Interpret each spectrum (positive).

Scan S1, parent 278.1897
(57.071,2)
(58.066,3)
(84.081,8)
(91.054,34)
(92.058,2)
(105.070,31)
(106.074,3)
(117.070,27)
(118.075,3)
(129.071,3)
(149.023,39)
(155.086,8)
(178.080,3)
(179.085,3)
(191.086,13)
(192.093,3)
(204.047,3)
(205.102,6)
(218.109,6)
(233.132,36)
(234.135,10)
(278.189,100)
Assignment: Composition C20H24N+; not identified further. Likely class: Dibenzocycloheptenes. Estimated probability 1.00. tR 5.8 min.
Peaks:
  m/z 278.189 C20H24N+ (precursor)
  m/z 233.132 C18H17+
  m/z 218.109 C17H14+•
  m/z 205.102 C16H13+
  m/z 191.086 C15H11+
  m/z 179.085 C14H11+
  m/z 155.086 C12H11+
  m/z 117.070 C9H9+
  m/z 105.070 C8H9+
  m/z 91.054 C7H7+
  m/z 84.081 C5H10N+
  m/z 58.066 C3H8N+
  m/z 57.071 C4H9+

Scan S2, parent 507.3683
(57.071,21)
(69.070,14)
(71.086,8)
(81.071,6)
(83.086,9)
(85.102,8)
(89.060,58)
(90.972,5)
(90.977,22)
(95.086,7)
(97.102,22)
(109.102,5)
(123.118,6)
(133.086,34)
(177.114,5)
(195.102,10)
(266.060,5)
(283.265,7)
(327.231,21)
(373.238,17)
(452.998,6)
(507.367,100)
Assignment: Ion formula probably C28H52NaO6+. tR 5.8 min.
Peaks:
  m/z 507.367 C28H52NaO6+ (precursor)
  m/z 283.265 C18H35O2+
  m/z 195.102 C11H15O3+
  m/z 123.118 C9H15+
  m/z 109.102 C8H13+
  m/z 97.102 C7H13+
  m/z 95.086 C7H11+
  m/z 85.102 C6H13+
  m/z 83.086 C6H11+
  m/z 81.071 C6H9+
  m/z 71.086 C5H11+
  m/z 69.070 C5H9+
  m/z 57.071 C4H9+

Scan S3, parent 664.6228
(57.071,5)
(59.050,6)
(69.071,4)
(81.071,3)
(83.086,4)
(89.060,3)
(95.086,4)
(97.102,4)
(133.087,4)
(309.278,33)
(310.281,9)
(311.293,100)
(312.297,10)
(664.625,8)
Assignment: Ranked ion formulas (unconfirmed): C42H82NO4+ (score 0.79, explains 85%). Under C42H82NO4+: assigned ions: 311.293 C20H39O2+, 309.278 C20H37O2+, 97.102 C7H13+, 95.086 C7H11+, 83.086 C6H11+, 69.071 C5H9+, 59.050 C3H7O+, 57.071 C4H9+. tR 5.9 min.

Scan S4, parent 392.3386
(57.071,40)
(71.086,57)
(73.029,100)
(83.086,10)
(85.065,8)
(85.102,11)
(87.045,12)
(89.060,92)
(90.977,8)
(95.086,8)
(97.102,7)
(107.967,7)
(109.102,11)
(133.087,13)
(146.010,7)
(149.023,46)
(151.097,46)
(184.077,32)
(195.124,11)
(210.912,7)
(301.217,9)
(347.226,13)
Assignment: Ranked ion formulas (unconfirmed): C21H46NO5+ (score 0.30, explains 83%). tR 5.8 min.

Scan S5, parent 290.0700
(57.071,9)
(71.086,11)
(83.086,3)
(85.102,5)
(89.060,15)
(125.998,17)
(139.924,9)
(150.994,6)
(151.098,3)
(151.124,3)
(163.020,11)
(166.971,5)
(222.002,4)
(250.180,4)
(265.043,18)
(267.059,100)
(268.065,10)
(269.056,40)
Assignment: No confident match or formula. tR 5.8 min.

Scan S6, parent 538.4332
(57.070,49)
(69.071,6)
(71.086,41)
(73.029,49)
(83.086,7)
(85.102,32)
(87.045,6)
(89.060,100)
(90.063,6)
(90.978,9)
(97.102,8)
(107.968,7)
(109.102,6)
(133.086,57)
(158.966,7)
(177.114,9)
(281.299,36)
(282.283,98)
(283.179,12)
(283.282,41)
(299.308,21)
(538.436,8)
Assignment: C28H60NO8+; most likely C28H56O8 as [M+NH4]+. No structure assigned. Estimated probability 0.81. tR 5.8 min.
Peaks:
  m/z 538.436 C28H60NO8+ (precursor)
  m/z 283.179 C15H25NO4+•
  m/z 109.102 C8H13+
  m/z 97.102 C7H13+
  m/z 87.045 C4H7O2+
  m/z 85.102 C6H13+
  m/z 83.086 C6H11+
  m/z 73.029 C3H5O2+
  m/z 71.086 C5H11+
  m/z 69.071 C5H9+
  m/z 57.070 C4H9+
Structure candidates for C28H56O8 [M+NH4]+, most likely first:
  CCCCCCCCCCCCCCCC(=O)OCCOCCOCCOCCOCCOCCO 0.15
  other 0.85

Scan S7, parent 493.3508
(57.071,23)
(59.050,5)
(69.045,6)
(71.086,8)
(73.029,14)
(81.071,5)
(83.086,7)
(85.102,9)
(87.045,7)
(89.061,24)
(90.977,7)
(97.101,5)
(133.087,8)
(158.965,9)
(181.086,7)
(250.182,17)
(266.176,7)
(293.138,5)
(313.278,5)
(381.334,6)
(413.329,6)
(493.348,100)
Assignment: No confident match or formula. tR 5.8 min.

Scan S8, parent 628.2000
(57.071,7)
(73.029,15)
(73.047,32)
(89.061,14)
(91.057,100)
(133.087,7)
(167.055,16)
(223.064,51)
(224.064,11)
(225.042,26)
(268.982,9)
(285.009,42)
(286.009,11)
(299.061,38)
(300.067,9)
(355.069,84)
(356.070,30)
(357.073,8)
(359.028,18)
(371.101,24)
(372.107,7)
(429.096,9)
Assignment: Reads as siloxane background ion. Estimated probability 0.95. tR 5.8 min.

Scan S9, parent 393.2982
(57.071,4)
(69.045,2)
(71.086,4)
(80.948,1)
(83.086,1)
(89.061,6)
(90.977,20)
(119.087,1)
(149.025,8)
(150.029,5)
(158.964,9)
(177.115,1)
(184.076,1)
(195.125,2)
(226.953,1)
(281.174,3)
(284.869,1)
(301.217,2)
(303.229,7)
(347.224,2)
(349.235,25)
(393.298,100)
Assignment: Unassigned. tR 5.9 min.

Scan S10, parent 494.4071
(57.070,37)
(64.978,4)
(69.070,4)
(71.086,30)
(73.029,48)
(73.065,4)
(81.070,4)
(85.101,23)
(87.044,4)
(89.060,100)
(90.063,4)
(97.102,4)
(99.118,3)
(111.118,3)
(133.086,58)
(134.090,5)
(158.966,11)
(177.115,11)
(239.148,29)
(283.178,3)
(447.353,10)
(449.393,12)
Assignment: C26H56NO7+; most likely C26H52O7 as [M+NH4]+. No structure assigned. Likely class: Carboxylic acids and derivatives. Estimated probability 0.89. tR 5.8 min.
Peaks:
  m/z 239.148 C10H23O6+
  m/z 85.101 C6H13+
  m/z 73.029 C3H5O2+
  m/z 71.086 C5H11+
  m/z 57.070 C4H9+
Structure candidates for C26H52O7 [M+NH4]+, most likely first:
  CCCCCCCCCCCCCCCOCCOCCOCCOCCOCCOC=O (in silico) 0.09
  CCCCCCCCCCCCCCCC(=O)OCCOCCOCCOCCOCCO 0.05
  other 0.86

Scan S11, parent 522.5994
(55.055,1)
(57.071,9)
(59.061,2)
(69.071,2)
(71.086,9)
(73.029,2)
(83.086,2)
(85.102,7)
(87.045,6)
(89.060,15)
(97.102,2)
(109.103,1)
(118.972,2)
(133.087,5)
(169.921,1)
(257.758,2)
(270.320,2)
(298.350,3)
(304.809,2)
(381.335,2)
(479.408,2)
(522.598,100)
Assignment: Ion formula probably C36H76N+. A better scan would help confirm this. tR 5.8 min.

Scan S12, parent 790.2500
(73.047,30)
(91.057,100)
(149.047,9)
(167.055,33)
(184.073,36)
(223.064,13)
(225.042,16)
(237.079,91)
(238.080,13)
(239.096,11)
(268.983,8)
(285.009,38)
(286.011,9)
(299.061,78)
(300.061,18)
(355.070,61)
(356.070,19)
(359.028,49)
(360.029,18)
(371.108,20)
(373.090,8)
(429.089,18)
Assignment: Reads as siloxane background ion. Estimated probability 0.95. tR 5.9 min.

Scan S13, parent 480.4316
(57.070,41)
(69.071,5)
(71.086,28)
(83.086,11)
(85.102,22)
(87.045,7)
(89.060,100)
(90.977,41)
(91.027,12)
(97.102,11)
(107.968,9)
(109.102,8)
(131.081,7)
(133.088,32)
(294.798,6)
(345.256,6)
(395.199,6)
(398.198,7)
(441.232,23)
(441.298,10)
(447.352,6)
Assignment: Unknown. tR 5.8 min.

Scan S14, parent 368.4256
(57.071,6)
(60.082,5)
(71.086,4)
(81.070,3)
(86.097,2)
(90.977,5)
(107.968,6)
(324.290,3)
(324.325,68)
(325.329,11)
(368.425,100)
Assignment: Unknown. tR 5.7 min.

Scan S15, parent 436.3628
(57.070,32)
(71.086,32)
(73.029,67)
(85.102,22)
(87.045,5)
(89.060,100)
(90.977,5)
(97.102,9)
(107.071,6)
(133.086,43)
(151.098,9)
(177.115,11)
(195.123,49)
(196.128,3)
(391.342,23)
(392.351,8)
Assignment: C23H50NO6+; most likely C23H46O6 as [M+NH4]+. No structure assigned. Likely class: Carboxylic acids and derivatives. Estimated probability 0.90. tR 5.7 min.
Peaks:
  m/z 391.342 C22H47O5+
  m/z 195.123 C8H19O5+
  m/z 107.071 C4H11O3+
  m/z 97.102 C7H13+
  m/z 87.045 C4H7O2+
  m/z 85.102 C6H13+
  m/z 73.029 C3H5O2+
  m/z 71.086 C5H11+
  m/z 57.070 C4H9+
Structure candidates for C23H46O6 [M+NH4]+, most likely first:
  CCCCCCCCCCCCCCOCCOCCOCCOCCOC=O (in silico) 0.21
  other 0.79

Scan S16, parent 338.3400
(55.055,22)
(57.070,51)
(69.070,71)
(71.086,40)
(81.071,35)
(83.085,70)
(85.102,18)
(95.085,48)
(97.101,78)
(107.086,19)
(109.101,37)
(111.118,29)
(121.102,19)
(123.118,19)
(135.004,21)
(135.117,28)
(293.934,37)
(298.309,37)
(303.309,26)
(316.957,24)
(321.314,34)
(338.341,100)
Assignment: A weak lead: FA 22:1 amide, C22H43NO, [M+H]+. Estimated probability 0.57. tR 5.8 min.
Peaks:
  m/z 338.341 C22H44NO+ (precursor)
  m/z 321.314 C22H41O+
  m/z 298.309 C19H40NO+
  m/z 135.117 C10H15+
  m/z 109.101 C8H13+
  m/z 107.086 C8H11+
  m/z 97.101 C7H13+
  m/z 95.085 C7H11+
  m/z 85.102 C6H13+
  m/z 83.085 C6H11+
  m/z 81.071 C6H9+
  m/z 71.086 C5H11+
  m/z 69.070 C5H9+
  m/z 57.070 C4H9+
  m/z 55.055 C4H7+

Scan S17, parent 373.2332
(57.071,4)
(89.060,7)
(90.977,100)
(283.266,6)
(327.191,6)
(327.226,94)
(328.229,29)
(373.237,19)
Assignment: Ion formula probably C21H34NaO4+. May be an in-source fragment. Much of the strong signal is not assigned to this ion. tR 5.8 min.

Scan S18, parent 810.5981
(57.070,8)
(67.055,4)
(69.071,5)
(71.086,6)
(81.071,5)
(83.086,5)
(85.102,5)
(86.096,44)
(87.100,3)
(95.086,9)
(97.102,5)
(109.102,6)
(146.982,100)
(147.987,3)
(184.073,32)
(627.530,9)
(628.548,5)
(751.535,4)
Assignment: Composition C46H85NO8P+; not identified further. A better scan would help confirm this. Much of the strong signal is not assigned to this ion. tR 5.9 min.

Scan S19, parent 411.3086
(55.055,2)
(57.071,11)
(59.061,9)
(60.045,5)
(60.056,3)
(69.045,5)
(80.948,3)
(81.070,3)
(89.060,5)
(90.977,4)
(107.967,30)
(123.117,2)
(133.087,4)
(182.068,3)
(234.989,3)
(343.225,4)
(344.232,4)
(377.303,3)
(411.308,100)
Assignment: Ion formula probably C24H43O5+. A better scan would help confirm this. tR 5.8 min.

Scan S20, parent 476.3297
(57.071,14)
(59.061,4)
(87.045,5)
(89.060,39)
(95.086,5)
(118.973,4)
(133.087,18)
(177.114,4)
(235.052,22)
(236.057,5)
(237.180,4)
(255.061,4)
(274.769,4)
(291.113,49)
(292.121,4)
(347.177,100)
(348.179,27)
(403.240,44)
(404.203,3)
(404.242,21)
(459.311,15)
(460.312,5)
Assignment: Ion formula probably C28H47NO3P+. Likely class: Benzene and substituted derivatives. Estimated probability 0.81. tR 5.9 min.
Peaks:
  m/z 403.240 C24H36O3P+
  m/z 347.177 C20H28O3P+
  m/z 291.113 C16H20O3P+
  m/z 235.052 C12H12O3P+
  m/z 95.086 C7H11+
  m/z 57.071 C4H9+

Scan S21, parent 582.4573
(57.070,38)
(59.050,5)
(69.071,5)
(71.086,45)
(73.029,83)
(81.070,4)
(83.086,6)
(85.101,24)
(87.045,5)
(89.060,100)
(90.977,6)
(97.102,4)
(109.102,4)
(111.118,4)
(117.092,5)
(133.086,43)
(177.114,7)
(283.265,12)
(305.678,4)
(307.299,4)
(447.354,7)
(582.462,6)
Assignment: C30H64NO9+; most likely C30H60O9 as [M+NH4]+. No structure assigned. Estimated probability 0.82. tR 5.8 min.
Peaks:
  m/z 582.462 C30H64NO9+ (precursor)
  m/z 283.265 C18H35O2+
  m/z 133.086 C6H13O3+
  m/z 109.102 C8H13+
  m/z 97.102 C7H13+
  m/z 89.060 C4H9O2+
  m/z 87.045 C4H7O2+
  m/z 85.101 C6H13+
  m/z 83.086 C6H11+
  m/z 81.070 C6H9+
  m/z 73.029 C3H5O2+
  m/z 71.086 C5H11+
  m/z 69.071 C5H9+
  m/z 59.050 C3H7O+
  m/z 57.070 C4H9+

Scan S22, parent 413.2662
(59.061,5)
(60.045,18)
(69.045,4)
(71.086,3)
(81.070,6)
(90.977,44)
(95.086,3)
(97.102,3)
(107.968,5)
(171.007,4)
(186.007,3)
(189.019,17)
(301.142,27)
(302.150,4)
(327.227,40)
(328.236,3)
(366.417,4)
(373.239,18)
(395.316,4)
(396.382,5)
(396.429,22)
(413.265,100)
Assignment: Ion formula probably C24H38NaO4+. tR 5.9 min.

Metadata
Acquired on: Q Exactive
Preparation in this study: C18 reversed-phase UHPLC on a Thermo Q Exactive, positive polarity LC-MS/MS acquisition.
Run type: standard
Method: C18 RP-UHPLC, positive mode, Q Exactive
Data set: ONR HumanStudy
